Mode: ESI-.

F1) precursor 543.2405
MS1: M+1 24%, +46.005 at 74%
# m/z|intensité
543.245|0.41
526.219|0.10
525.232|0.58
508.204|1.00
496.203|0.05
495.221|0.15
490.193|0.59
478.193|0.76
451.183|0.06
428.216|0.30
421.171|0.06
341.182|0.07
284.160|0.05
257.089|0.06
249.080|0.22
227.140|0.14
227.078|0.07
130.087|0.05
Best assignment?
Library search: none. No confident formula. Neutral losses: H2O + NH3 to 508.204. By mass alone: 130.087 C6H12NO2-. Retention 3.3 min. Energy setting: 30.

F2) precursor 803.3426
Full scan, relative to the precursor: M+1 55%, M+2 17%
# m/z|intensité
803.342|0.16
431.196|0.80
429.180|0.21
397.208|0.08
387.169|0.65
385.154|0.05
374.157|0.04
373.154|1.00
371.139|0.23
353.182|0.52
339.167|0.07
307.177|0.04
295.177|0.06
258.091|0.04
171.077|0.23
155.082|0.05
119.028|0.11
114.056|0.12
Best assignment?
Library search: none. No confident formula. By mass alone: 171.077 C7H11N2O3-, 114.056 C5H8NO2-. Retention 3.3 min. Energy setting: 30.

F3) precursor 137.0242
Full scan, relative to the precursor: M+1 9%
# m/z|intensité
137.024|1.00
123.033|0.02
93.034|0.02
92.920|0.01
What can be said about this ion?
Tentatively Salicylic acid, O=C(O)c1ccccc1O (C7H6O3, [M-H]-). Retention 3.3 min. Energy setting: 30.

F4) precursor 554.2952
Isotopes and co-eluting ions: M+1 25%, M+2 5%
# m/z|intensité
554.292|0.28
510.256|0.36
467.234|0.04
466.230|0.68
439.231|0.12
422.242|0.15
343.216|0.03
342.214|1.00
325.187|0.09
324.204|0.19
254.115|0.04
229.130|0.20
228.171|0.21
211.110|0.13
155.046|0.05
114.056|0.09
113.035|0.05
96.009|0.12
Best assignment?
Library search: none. No confident formula. By mass alone: 155.046 C6H7N2O3-, 114.056 C5H8NO2-, 96.009 C4H2NO2-. Retention 3.3 min. Energy setting: 30.

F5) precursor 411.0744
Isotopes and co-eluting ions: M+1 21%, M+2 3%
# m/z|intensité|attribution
411.075|1.00|C18H19O9S- precursor
367.204|0.01|
347.113|0.01|C18H19O7- loss of O2S
331.118|0.23|C18H19O6- loss of SO3
317.102|0.01|
313.118|0.04|
301.108|0.02|C17H17O5-
235.098|0.01|
130.051|0.02|
127.051|0.03|
122.976|0.01|
91.102|0.01|
80.965|0.01|HO3S-
61.988|0.01|
What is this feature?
C18H19O9S-; most likely C18H20O9S as [M-H]-. No structure assigned. A better scan would help confirm this. Retention 3.3 min. Energy setting: 30.

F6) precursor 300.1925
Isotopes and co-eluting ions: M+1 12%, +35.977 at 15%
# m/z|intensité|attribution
300.192|1.00|C14H26N3O4- precursor
256.203|0.37|C13H26N3O2- loss of CO2
256.028|0.13|
255.998|0.02|
221.064|0.05|
220.061|0.48|
219.069|0.04|
185.166|0.04|C10H21N2O-
183.114|0.21|C9H15N2O2-
177.075|0.04|
176.071|0.65|
148.076|0.10|C9H10NO-
124.007|0.03|
116.072|0.92|C5H10NO2-
96.960|0.02|
87.056|0.03|
80.965|0.04|
79.957|0.03|
Annotation?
Tentative composition C14H26N3O4-. Retention 3.3 min. Energy setting: 30.
Chance of each structure for C14H27N3O4 [M-H]-: Ala-Ile-Val, CCC(C)C(NC(=O)C(C)N)C(=O)NC(C(=O)O)C(C)C 0.13 | Ala-Leu-Val, CC(C)CC(NC(=O)C(C)N)C(=O)NC(C(=O)O)C(C)C 0.07 | Leu-Ala-Val, CC(C)CC(N)C(=O)NC(C)C(=O)NC(C(=O)O)C(C)C 0.06 | Ile-Ala-Val, CCC(C)C(N)C(=O)NC(C)C(=O)NC(C(=O)O)C(C)C 0.04 | other 0.70

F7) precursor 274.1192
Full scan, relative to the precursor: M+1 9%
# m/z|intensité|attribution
274.120|0.92|C14H16N3O3- precursor
230.130|0.18|C13H16N3O- loss of CO2
212.129|0.04|
206.045|0.15|
203.082|0.07|C11H11N2O2- loss of C3H5NO
200.092|0.31|
195.065|0.07|
193.991|0.06|
186.076|0.05|
162.056|0.09|C9H8NO2-
155.107|0.06|
145.062|1.00|C5H9N2O3-
127.051|0.05|C5H7N2O2-
116.050|0.06|C8H6N-
101.072|0.24|C4H9N2O-
87.056|0.19|C3H7N2O-
80.965|0.05|
74.025|0.11|C2H4NO2-
Identity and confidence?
C14H16N3O3-; most likely C14H17N3O3 as [M-H]-. No structure assigned. Retention 3.4 min. Energy setting: 30.
Chance of each structure for C14H17N3O3 [M-H]-: Alanyl-tryptophan, CC(N)C(=O)NC(Cc1c[nH]c2ccccc12)C(=O)O 0.44 | CNCC(=O)NC(Cc1c[nH]c2ccccc12)C(=O)O 0.08 | tryptophylalanine, CC(NC(=O)C(N)Cc1c[nH]c2ccccc12)C(=O)O 0.04 | other 0.44

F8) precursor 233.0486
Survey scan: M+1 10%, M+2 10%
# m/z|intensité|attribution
233.049|1.00|C9H13O5S- precursor
189.059|0.20|C8H13O3S- loss of CO2
157.086|0.03|
153.020|0.04|C7H5O4- loss of C2H8OS
151.077|0.08|C9H11O2- loss of H2O3S
143.935|0.03|
107.086|0.07|C8H11-
104.024|0.03|
80.965|0.97|HO3S-
79.957|0.30|
75.009|0.09|C2H3O3-
51.076|0.03|
What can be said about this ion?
C9H13O5S-; most likely C9H14O5S as [M-H]-. No structure assigned. Retention 3.4 min. Energy setting: 30.

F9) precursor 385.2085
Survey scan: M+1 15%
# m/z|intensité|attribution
385.208|1.00|C17H29N4O6- precursor
341.185|0.06|
303.135|0.04|
297.192|0.47|C14H25N4O3- loss of C3H4O3
270.144|0.07|
267.096|0.04|
259.145|0.15|C15H19N2O2-
227.140|0.10|C11H19N2O3-
226.119|0.05|C10H16N3O3-
223.096|0.04|
209.130|0.09|C11H17N2O2-
175.072|0.05|C6H11N2O4-
157.061|0.07|C6H9N2O3-
152.072|0.14|C8H10NO2-
117.067|0.69|C4H9N2O2-
114.056|0.75|C5H8NO2-
80.965|0.05|
73.041|0.11|C2H5N2O-
Which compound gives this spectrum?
Tentative composition C17H29N4O6-. Retention 3.4 min. Energy setting: 30.

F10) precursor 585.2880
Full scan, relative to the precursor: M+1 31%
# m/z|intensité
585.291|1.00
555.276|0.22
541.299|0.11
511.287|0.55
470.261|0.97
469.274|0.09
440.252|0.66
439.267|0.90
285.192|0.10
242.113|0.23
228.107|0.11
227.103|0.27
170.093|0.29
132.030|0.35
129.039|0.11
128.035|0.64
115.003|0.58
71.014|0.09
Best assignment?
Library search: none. Formula candidates: C25H41N6O10- (score 0.18, explains 94%). Neutral losses: CO2 to 541.299, C2H2O3 to 511.287. By mass alone: 170.093 C7H12N3O2-, 128.035 C5H6NO3-, 115.003 C4H3O4-, 71.014 C3H3O2-. Retention 3.4 min. Energy setting: 30.

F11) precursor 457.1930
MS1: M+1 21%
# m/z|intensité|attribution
439.180|0.06|
395.155|0.05|C17H23N4O7- loss of C2H6O2
356.148|0.02|
325.141|0.02|
240.135|1.00|C11H18N3O3-
240.112|0.02|
223.109|0.02|
222.125|0.14|C11H16N3O2-
198.041|0.12|C8H8NO5-
166.087|0.02|
154.051|0.13|C7H8NO3-
154.014|0.27|C6H4NO4-
127.051|0.02|
118.051|0.02|
110.061|0.04|
110.025|0.05|C5H4NO2-
84.046|0.02|
80.965|0.03|
Best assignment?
Tentative composition C19H29N4O9-. Retention 3.4 min. Energy setting: 30.

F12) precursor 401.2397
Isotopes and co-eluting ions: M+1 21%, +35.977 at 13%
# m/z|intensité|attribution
401.241|0.62|C18H33N4O6- precursor
383.185|0.05|
366.166|0.39|
357.214|1.00|C16H29N4O5- loss of C2H4O
313.224|0.16|C15H29N4O3- loss of C3H4O3
309.145|0.12|C15H21N2O5- loss of C3H12N2O
300.193|0.04|
256.203|0.09|C13H26N3O2-
229.155|0.06|C11H21N2O3-
193.051|0.04|
186.125|0.04|
166.087|0.05|C9H12NO2-
144.078|0.03|
117.067|0.14|C4H9N2O2-
116.072|0.59|C5H10NO2-
85.029|0.06|C4H5O2-
74.025|0.04|C2H4NO2-
73.041|0.13|C2H5N2O-
What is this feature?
Tentative composition C18H33N4O6-. Retention 3.4 min. Energy setting: 30.

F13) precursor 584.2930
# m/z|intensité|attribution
584.296|0.23|C26H42N5O10- precursor
544.182|0.02|
440.243|0.02|
439.264|0.03|
374.154|0.05|
356.145|0.07|C15H22N3O7-
338.135|0.12|C15H20N3O6-
294.145|0.04|C14H20N3O4-
245.114|0.02|
239.067|0.12|C10H11N2O5-
227.132|0.02|
227.103|0.52|C10H15N2O4-
183.114|0.03|
166.086|0.02|
128.035|1.00|C5H6NO3-
124.007|0.02|
116.071|0.02|
61.988|0.03|
Identity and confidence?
Tentative composition C26H42N5O10-. Retention 3.4 min. Energy setting: 30.

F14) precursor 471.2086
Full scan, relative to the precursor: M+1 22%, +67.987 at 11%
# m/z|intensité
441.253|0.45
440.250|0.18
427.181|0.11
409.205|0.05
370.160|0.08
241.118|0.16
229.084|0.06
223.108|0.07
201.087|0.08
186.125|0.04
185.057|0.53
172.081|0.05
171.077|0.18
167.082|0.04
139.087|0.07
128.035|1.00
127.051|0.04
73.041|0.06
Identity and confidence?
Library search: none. No confident formula. By mass alone: 171.077 C7H11N2O3-, 139.087 C7H11N2O-, 128.035 C5H6NO3-, 73.041 C2H5N2O-. Retention 3.4 min. Energy setting: 30.

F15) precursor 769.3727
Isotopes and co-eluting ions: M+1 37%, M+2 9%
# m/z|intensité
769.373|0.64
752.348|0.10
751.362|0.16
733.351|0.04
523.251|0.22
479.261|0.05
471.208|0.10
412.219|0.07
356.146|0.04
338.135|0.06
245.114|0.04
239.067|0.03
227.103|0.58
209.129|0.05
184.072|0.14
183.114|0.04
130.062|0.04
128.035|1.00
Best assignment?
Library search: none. No confident formula. Neutral losses: H2O to 751.362. By mass alone: 128.035 C5H6NO3-. Retention 3.4 min. Energy setting: 30.

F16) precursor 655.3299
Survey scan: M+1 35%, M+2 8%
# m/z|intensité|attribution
655.335|0.35|C29H47N6O11- precursor
637.319|0.10|C29H45N6O10- loss of H2O
619.310|0.04|
593.330|0.03|
471.209|0.04|C20H31N4O9-
409.208|0.14|C19H29N4O6-
365.219|0.09|C18H29N4O4-
338.133|0.03|
298.177|0.04|C14H24N3O4-
280.166|0.04|C14H22N3O3-
245.114|0.03|
227.103|0.85|C10H15N2O4-
225.088|0.04|
200.140|0.03|
183.114|0.08|C9H15N2O2-
181.098|0.03|
166.087|0.03|
128.035|1.00|C5H6NO3-
What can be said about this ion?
Tentative composition C29H47N6O11-. Retention 3.4 min. Energy setting: 30.
Chance of each structure for C29H48N6O11 [M-H]-: CC(C)CC(NC(=O)C(C)N)C(=O)N1CCCC1C(=O)NC(CCC(=O)O)C(=O)NC(CCC(=O)O)C(=O)NC(C(=O)O)C(C)C 0.14 | other 0.86

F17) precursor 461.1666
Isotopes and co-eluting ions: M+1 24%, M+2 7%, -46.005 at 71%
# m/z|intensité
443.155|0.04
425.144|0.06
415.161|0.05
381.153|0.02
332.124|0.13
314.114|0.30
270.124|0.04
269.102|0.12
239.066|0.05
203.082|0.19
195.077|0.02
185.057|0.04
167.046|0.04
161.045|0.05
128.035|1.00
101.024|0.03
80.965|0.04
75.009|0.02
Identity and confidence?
Tentative composition C20H29O12-. Much of the strong signal is not assigned to this ion. Retention 3.5 min. Energy setting: 30.

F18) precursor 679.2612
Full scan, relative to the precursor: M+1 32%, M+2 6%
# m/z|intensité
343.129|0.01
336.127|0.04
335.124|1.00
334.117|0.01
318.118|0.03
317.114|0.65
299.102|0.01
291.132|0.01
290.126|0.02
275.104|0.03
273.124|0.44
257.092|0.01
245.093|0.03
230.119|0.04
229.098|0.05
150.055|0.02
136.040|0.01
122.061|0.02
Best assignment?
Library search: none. Formula candidates: C34H39N4O11- (score 0.09, explains 95%). Retention 3.5 min. Energy setting: 30.

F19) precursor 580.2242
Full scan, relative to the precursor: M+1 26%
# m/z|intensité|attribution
580.222|0.26|C28H33F3N3O7- precursor
562.216|0.02|
536.239|0.02|
518.224|0.02|
405.195|0.04|
404.191|1.00|
386.181|0.01|
370.068|0.04|
224.129|0.03|
175.024|0.03|
113.024|0.09|C5H5O3-
99.009|0.01|
89.024|0.01|
85.029|0.02|
75.009|0.01|
74.025|0.05|C2H4NO2-
71.014|0.02|
Annotation?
C28H33F3N3O7-; most likely C26H33N3O5 as [M+CF3COO]-. No structure assigned. Another ion of the same compound would help confirm this. Retention 3.5 min. Energy setting: 30.

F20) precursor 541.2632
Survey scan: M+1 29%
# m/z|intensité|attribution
541.266|1.00|C27H41O11- precursor
523.254|0.01|C27H39O10- loss of H2O
459.226|0.02|
365.233|0.04|C21H33O5-
253.092|0.03|C9H17O8-
224.139|0.01|
223.134|0.13|C13H19O3-
193.036|0.02|C6H9O7-
175.025|0.02|C6H7O6-
157.014|0.01|C6H5O5-
129.019|0.01|C5H5O4-
113.024|0.08|C5H5O3-
101.024|0.01|C4H5O3-
99.009|0.02|C4H3O3-
85.029|0.05|C4H5O2-
80.965|0.05|
75.009|0.06|C2H3O3-
71.014|0.01|C3H3O2-
Best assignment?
The ion is C27H41O11-. A better scan would help confirm this. Retention 3.5 min. Energy setting: 30.

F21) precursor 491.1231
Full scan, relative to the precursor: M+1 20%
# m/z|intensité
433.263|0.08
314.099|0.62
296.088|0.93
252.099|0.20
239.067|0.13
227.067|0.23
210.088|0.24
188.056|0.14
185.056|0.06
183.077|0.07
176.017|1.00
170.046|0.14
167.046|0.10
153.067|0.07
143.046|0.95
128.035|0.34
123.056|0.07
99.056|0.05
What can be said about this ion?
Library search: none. Formula candidates: C21H23N4O8S- (score 0.26, explains 93%). By mass alone: 153.067 C7H9N2O2-, 143.046 C5H7N2O3-, 128.035 C5H6NO3-, 123.056 C6H7N2O-, 99.056 C4H7N2O-. Retention 3.5 min. Energy setting: 30.

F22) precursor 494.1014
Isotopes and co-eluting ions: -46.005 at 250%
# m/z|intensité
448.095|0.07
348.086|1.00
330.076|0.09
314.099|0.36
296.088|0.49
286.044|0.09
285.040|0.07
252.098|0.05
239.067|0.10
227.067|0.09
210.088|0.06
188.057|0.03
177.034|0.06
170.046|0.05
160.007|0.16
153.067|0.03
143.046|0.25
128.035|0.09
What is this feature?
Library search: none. No confident formula. By mass alone: 143.046 C5H7N2O3-, 128.035 C5H6NO3-. Retention 3.6 min. Energy setting: 30.

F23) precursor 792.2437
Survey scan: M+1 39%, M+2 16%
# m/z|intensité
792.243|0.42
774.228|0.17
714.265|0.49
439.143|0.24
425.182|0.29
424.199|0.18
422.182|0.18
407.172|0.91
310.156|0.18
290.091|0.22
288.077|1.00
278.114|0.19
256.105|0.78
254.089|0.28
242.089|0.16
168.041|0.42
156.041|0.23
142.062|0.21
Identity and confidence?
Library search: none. No confident formula. By mass alone: 168.041 C6H6N3O3-, 142.062 C5H8N3O2-. Retention 3.6 min. Energy setting: 30.

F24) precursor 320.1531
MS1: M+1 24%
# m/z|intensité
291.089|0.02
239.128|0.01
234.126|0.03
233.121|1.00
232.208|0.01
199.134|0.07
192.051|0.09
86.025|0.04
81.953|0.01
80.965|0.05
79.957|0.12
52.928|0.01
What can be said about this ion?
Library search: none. Formula candidates: C14H26NO5S- (score 0.81, explains 75%). Top candidate: [M-H]- of C14H27NO5S. Under C14H26NO5S-: peaks explained: 233.121 C11H21O3S-, 199.134 C11H19O3-, 80.965 HO3S-. Retention 3.6 min. Energy setting: 30.

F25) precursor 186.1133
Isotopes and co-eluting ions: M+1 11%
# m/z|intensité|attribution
186.113|1.00|C9H16NO3- precursor
169.086|0.04|C9H13O3- loss of NH3
168.102|0.01|
145.041|0.02|
142.124|0.04|C8H16NO- loss of CO2
142.087|0.04|C7H12NO2- loss of C2H4O
139.873|0.01|
126.100|0.01|
125.097|0.49|C8H13O- loss of CH3NO2
97.066|0.02|
80.965|0.01|
79.957|0.01|
57.035|0.01|
What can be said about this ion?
Tentatively 9-amino-9-oxononanoic acid, NC(=O)CCCCCCCC(=O)O (C9H17NO3, [M-H]-). Retention 3.6 min. Energy setting: 30.
Chance of each structure for C9H17NO3 [M-H]-: 9-amino-9-oxononanoic acid, NC(=O)CCCCCCCC(=O)O 0.60 | 8-amino-2-methyl-8-oxooctanoic acid, CC(CCCCCC(N)=O)C(=O)O 0.04 | other 0.36

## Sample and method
Sample origin: Mus musculus
Instrument: Thermo Orbitrap Exploris 120
Time: 8 weeks
Extract: 80% methanol-water
Material: ileal contents
Strain: C57BL/6J
Treatment: sodium fluoride (gavage)
Dose: 24 mg/kg
Dataset: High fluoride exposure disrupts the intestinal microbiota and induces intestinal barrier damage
